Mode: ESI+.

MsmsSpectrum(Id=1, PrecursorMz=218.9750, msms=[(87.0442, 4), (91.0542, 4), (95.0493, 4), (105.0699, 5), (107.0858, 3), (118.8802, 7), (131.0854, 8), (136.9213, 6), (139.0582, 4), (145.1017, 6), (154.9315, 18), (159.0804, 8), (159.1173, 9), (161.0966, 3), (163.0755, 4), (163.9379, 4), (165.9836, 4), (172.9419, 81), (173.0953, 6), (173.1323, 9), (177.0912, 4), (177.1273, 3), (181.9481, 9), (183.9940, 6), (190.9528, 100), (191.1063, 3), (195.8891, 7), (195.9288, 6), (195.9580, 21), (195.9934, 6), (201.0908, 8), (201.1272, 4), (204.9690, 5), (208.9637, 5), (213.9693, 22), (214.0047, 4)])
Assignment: Likely inorganic or metal-containing ion. Observed at 48 s.

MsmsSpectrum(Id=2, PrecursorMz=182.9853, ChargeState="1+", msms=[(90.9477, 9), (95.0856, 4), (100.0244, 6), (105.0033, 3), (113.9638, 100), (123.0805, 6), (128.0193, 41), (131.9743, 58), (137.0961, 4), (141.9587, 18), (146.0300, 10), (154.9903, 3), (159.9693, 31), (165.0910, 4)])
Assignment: Likely iron adduct ion: FeC5H7N2O2+. A better scan would help confirm this. Observed at 49 s.

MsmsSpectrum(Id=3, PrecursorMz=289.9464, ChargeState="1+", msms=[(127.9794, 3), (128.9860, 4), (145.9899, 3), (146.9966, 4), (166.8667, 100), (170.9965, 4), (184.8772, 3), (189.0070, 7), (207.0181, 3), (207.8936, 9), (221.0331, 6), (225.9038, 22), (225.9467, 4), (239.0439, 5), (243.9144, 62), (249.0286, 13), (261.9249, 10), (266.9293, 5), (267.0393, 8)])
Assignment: Likely inorganic or metal-containing ion. Observed at 49 s.

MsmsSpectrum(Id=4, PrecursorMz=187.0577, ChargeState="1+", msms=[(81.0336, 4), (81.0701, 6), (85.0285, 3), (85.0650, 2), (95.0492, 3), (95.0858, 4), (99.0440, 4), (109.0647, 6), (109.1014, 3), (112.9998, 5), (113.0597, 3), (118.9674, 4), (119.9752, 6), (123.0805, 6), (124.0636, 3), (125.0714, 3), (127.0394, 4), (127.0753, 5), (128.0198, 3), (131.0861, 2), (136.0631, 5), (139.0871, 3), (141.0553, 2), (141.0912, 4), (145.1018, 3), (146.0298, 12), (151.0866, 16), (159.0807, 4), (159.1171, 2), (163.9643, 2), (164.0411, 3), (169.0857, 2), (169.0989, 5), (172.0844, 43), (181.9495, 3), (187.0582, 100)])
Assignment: Tentative composition C6H12NaO5+. Observed at 49 s.

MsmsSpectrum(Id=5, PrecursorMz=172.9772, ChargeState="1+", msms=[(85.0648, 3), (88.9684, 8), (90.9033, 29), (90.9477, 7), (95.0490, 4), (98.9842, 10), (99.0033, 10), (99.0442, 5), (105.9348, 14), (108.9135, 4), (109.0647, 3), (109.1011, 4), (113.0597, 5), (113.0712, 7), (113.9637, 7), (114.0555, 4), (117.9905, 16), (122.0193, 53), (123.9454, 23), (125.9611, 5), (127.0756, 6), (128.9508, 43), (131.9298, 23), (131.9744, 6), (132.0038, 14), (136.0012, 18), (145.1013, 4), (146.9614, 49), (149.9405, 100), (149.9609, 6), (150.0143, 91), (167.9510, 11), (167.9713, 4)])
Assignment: Likely inorganic or metal-containing ion. Observed at 50 s.

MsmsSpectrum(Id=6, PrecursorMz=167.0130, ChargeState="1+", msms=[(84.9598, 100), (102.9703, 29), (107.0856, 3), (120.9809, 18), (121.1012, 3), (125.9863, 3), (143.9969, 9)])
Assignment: Likely inorganic or metal-containing ion. Observed at 51 s.

MsmsSpectrum(Id=7, PrecursorMz=212.1131, ChargeState="1+", msms=[(85.0286, 100, "C4H5O2+"), (87.0443, 3), (91.0390, 15, "C3H7O3+"), (97.0286, 18, "C5H5O2+"), (99.0441, 10, "C5H7O2+"), (115.0391, 3), (127.0391, 60, "C6H7O3+ (loss of CH11NO3)"), (145.0497, 66, "C6H9O4+ (loss of CH9NO2)"), (159.0651, 4, "C7H11O4+ (loss of 2 H2O + NH3)"), (163.0602, 29, "C6H11O5+ (loss of CH7NO)"), (166.1223, 4), (179.9813, 6), (180.0870, 5, "C6H14NO5+ (loss of CH4O)"), (193.9966, 4), (194.1173, 5), (197.9919, 7)])
Assignment: [M+NH4]+ of C7H14O6; a weak lead is Methyl beta-galactoside, COC1OC(CO)C(O)C(O)C1O or something close to it. Likely class: Organooxygen compounds. Observed at 51 s.
Possible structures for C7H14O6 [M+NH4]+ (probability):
  Methyl beta-galactoside, COC1OC(CO)C(O)C(O)C1O: 0.50
  1-(5-hydroxy-4-methoxy-1,3-dioxan-2-yl)ethane-1,2-diol, COC1OC(C(O)CO)OCC1O: 0.11
  not listed: 0.39

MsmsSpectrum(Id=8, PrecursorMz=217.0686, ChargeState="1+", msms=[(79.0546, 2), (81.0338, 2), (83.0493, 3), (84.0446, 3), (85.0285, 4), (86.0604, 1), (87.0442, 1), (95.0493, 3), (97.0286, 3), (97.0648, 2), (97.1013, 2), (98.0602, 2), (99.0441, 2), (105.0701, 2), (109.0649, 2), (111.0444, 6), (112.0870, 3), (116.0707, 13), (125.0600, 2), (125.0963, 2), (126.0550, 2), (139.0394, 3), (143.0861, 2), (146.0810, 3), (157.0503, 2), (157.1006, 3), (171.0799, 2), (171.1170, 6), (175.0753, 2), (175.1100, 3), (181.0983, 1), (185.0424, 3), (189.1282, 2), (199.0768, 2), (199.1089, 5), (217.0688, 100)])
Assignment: Tentative composition C7H14NaO6+. A better scan would help confirm this. Observed at 53 s.

MsmsSpectrum(Id=9, PrecursorMz=236.1131, ChargeState="1+", msms=[(84.0445, 25, "C4H6NO+"), (96.0444, 9, "C5H6NO+"), (97.0285, 6, "C5H5O2+"), (98.0601, 12, "C5H8NO+"), (99.0441, 3), (109.0285, 3), (116.0706, 4, "C5H10NO2+"), (126.0550, 68, "C6H8NO2+"), (127.0390, 3), (138.0550, 100, "C7H8NO2+ (loss of C2H10O4)"), (141.0546, 4), (144.0656, 33, "C6H10NO3+ (loss of C3H8O3)"), (158.0814, 5, "C7H12NO3+ (loss of C2H6O3)"), (168.0656, 25, "C8H10NO3+ (loss of CH8O3)"), (176.0921, 4), (186.0762, 25, "C8H12NO4+ (loss of CH6O2)"), (204.0868, 24, "C8H14NO5+ (loss of CH4O)"), (218.1026, 4, "C9H16NO5+ (loss of H2O)")])
Assignment: Likely Methyl 2-acetamido-2-deoxy-glucopyranoside, COC1OC(CO)C(O)C(O)C1NC(C)=O or a close isomer (C9H17NO6, [M+H]+). Observed at 54 s.

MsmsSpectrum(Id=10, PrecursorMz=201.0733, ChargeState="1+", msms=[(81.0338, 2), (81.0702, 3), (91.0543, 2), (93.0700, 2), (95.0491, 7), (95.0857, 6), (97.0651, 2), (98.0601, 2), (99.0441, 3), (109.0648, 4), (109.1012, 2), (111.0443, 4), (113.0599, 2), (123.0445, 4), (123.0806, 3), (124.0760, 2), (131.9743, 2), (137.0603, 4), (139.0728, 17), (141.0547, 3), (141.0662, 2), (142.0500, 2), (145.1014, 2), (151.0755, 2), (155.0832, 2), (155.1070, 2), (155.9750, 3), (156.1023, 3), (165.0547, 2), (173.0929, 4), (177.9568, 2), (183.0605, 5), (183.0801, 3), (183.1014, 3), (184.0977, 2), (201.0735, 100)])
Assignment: Likely formula C7H14O5 ([M+Na]+, ion C7H14NaO5+). Observed at 56 s.

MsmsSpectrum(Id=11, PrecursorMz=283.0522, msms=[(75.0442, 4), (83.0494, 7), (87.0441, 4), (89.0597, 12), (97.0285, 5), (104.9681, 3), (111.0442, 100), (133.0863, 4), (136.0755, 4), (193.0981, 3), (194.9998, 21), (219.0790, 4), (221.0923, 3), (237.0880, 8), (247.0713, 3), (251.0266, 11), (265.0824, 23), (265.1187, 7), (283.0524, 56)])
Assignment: Formula candidates: C17H12ClO2+, score 0.53. Assuming C17H12ClO2+: assigned ions: 251.0266 C16H8ClO+, 111.0442 C6H7O2+, 97.0285 C5H5O2+, 83.0494 C5H7O+. Losses from the precursor: CH4O to 251.0266. Observed at 56 s.

MsmsSpectrum(Id=12, PrecursorMz=245.1133, ChargeState="1+", msms=[(83.0494, 1, "C5H7O+"), (84.0444, 2, "C4H6NO+"), (95.0492, 1, "C6H7O+"), (97.0108, 1), (99.0441, 1, "C5H7O2+"), (109.0650, 1, "C7H9O+"), (110.0602, 1, "C6H8NO+"), (111.0440, 2, "C6H7O2+"), (111.0917, 2, "C6H11N2+"), (113.0346, 1, "C4H5N2O2+"), (116.0705, 3, "C5H10NO2+"), (125.0599, 1, "C7H9O2+"), (126.0552, 2, "C6H8NO2+"), (128.0709, 1, "C6H10NO2+"), (137.0708, 2, "C7H9N2O+"), (138.0550, 2, "C7H8NO2+"), (139.0390, 1, "C7H7O3+"), (140.0708, 1, "C7H10NO2+"), (144.0661, 1, "C6H10NO3+"), (150.0790, 1), (151.0868, 1, "C8H11N2O+ (loss of C2H6O4)"), (167.0887, 1), (168.0894, 1), (170.0811, 1, "C8H12NO3+ (loss of C2H5NO2)"), (184.0845, 1), (185.1007, 5), (186.1000, 20), (197.0920, 1, "C9H13N2O3+ (loss of CH4O2)"), (199.1076, 2, "C9H15N2O3+ (loss of CH2O2)"), (201.0665, 2), (203.1039, 1), (209.0921, 4, "C10H13N2O3+ (loss of 2 H2O)"), (227.0455, 4), (227.1029, 3, "C10H15N2O4+ (loss of H2O)"), (230.0901, 13, "C9H14N2O5+•"), (245.1140, 100, "precursor")])
Assignment: [M+H]+ of C10H16N2O5; best candidate, uncertain: palythine, COC1C(=N)CC(O)(CO)CC1=NCC(=O)O. Observed at 57 s.
Possible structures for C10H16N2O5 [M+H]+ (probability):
  palythine, COC1C(=N)CC(O)(CO)CC1=NCC(=O)O: 0.68
  not listed: 0.32

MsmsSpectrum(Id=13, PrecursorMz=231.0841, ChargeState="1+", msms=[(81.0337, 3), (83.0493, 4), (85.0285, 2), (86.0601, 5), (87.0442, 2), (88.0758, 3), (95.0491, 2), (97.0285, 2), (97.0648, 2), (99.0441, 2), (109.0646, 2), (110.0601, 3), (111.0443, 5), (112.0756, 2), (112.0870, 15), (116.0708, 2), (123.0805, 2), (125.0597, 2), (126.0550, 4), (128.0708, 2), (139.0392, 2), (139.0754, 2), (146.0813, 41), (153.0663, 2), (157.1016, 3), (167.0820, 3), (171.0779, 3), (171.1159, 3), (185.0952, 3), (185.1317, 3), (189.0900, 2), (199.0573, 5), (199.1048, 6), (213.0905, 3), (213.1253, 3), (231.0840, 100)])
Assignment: Tentative composition C8H16NaO6+. A better scan would help confirm this. Observed at 57 s.

MsmsSpectrum(Id=14, PrecursorMz=352.1969, ChargeState="1+", msms=[(83.0493, 12, "C5H7O+"), (84.0446, 5, "C4H6NO+"), (85.0285, 13, "C4H5O2+"), (87.0440, 5, "C4H7O2+"), (88.0758, 9, "C4H10NO+"), (97.0287, 10, "C5H5O2+"), (98.0599, 8, "C5H8NO+"), (99.0442, 8, "C5H7O2+"), (101.0598, 6, "C5H9O2+"), (104.1071, 12, "C5H14NO+"), (110.0601, 6, "C6H8NO+"), (111.0440, 8, "C6H7O2+"), (112.0759, 6, "C6H10NO+"), (115.0389, 15, "C5H7O3+"), (118.0860, 5, "C5H12NO2+"), (124.0758, 5, "C7H10NO+"), (126.0549, 5, "C6H8NO2+"), (127.0393, 5, "C6H7O3+"), (128.0708, 7, "C6H10NO2+"), (130.0864, 5, "C6H12NO2+"), (132.1018, 6, "C6H14NO2+"), (133.0496, 6, "C5H9O4+"), (142.0867, 5, "C7H12NO2+"), (170.0812, 5, "C8H12NO3+"), (174.1125, 35, "C8H16NO3+"), (188.0918, 8, "C8H14NO4+"), (188.1283, 5, "C9H18NO3+"), (192.1229, 5, "C8H18NO4+"), (302.1235, 7), (306.1057, 5), (320.1345, 10), (334.1011, 11), (334.1385, 7), (334.1715, 6), (335.1242, 4), (352.1950, 100, "precursor")])
Assignment: Likely formula C15H29NO8 ([M+H]+, ion C15H30NO8+). Likely class: Organooxygen compounds. A better scan would help confirm this. Observed at 58 s.

MsmsSpectrum(Id=15, PrecursorMz=250.1078, ChargeState="1+", msms=[(83.0493, 2, "C5H7O+"), (84.0445, 6, "C4H6NO+"), (85.0285, 3, "C4H5O2+"), (86.0602, 2, "C4H8NO+"), (90.0550, 2, "C3H8NO2+"), (96.0444, 3, "C5H6NO+"), (97.0284, 2, "C5H5O2+"), (98.0602, 4, "C5H8NO+"), (110.0603, 2, "C6H8NO+"), (111.0441, 4, "C6H7O2+"), (112.0758, 2, "C6H10NO+"), (114.0551, 3, "C5H8NO2+"), (124.0760, 2, "C7H10NO+"), (126.0550, 15, "C6H8NO2+"), (128.0708, 3, "C6H10NO2+"), (129.0546, 2, "C6H9O3+"), (138.0551, 19, "C7H8NO2+"), (140.0706, 6, "C7H10NO2+"), (141.0549, 2, "C7H9O3+"), (144.0657, 5, "C6H10NO3+"), (156.0659, 2, "C7H10NO3+ (loss of C6H6O)"), (158.0813, 4, "C7H12NO3+ (loss of C6H4O)"), (164.0709, 2, "C9H10NO2+ (loss of C4H6O2)"), (168.0656, 5, "C8H10NO3+ (loss of C5H6O)"), (182.0814, 5, "C9H12NO3+ (loss of C4H4O)"), (186.0762, 4, "C8H12NO4+ (loss of C5H4)"), (188.1071, 2, "C12H14NO+ (loss of CH2O3)"), (190.0848, 2), (200.0917, 8, "C9H14NO4+ (loss of C4H2)"), (204.1018, 7, "C12H14NO2+ (loss of CH2O2)"), (206.1170, 3, "C12H16NO2+ (loss of CO2)"), (218.1024, 11), (222.1133, 2, "C12H16NO3+ (loss of CO)"), (232.0976, 10, "C13H14NO3+ (loss of H2O)"), (232.1343, 2), (250.1080, 100, "precursor")])
Assignment: Likely formula C13H15NO4 ([M+H]+, ion C13H16NO4+). Observed at 61 s.

MsmsSpectrum(Id=16, PrecursorMz=206.1389, ChargeState="1+", msms=[(75.0444, 11, "C3H7O2+"), (83.0493, 5, "C5H7O+"), (84.0446, 6, "C4H6NO+"), (84.0808, 4, "C5H10N+"), (86.0602, 9, "C4H8NO+"), (87.0442, 4, "C4H7O2+"), (88.0758, 7, "C4H10NO+"), (96.0444, 5, "C5H6NO+"), (97.0286, 12, "C5H5O2+"), (98.0601, 17, "C5H8NO+"), (99.0441, 6, "C5H7O2+"), (100.0759, 4, "C5H10NO+"), (101.0598, 4, "C5H9O2+"), (102.0551, 3, "C4H8NO2+"), (110.0603, 3, "C6H8NO+ (loss of C3H12O3)"), (111.0443, 3, "C6H7O2+ (loss of C3H13NO2)"), (112.0757, 6, "C6H10NO+ (loss of C3H10O3)"), (113.0597, 6, "C6H9O2+ (loss of C3H11NO2)"), (114.0551, 31), (114.0917, 4, "C6H12NO+ (loss of C3H8O3)"), (116.0706, 6, "C5H10NO2+ (loss of C4H10O2)"), (118.0863, 36, "C5H12NO2+ (loss of C4H8O2)"), (126.0550, 8, "C6H8NO2+ (loss of C3H12O2)"), (128.0706, 6, "C6H10NO2+ (loss of C3H10O2)"), (128.1071, 3, "C7H14NO+ (loss of C2H6O3)"), (132.1021, 3, "C6H14NO2+ (loss of C3H6O2)"), (142.0864, 9, "C7H12NO2+ (loss of C2H8O2)"), (146.0600, 3), (146.0812, 4, "C6H12NO3+ (loss of C3H8O)"), (147.0652, 7, "C6H11O4+ (loss of C3H9N)"), (156.0656, 39), (156.1016, 6, "C8H14NO2+ (loss of CH6O2)"), (174.0762, 8), (174.1126, 22, "C8H16NO3+ (loss of CH4O)"), (188.1069, 6), (206.1387, 100, "precursor")])
Assignment: Ion formula C9H20NO4+; adduct and structure open. Observed at 61 s.

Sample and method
Source given for the study: environmental samples
MS platform: Q Exactive
Study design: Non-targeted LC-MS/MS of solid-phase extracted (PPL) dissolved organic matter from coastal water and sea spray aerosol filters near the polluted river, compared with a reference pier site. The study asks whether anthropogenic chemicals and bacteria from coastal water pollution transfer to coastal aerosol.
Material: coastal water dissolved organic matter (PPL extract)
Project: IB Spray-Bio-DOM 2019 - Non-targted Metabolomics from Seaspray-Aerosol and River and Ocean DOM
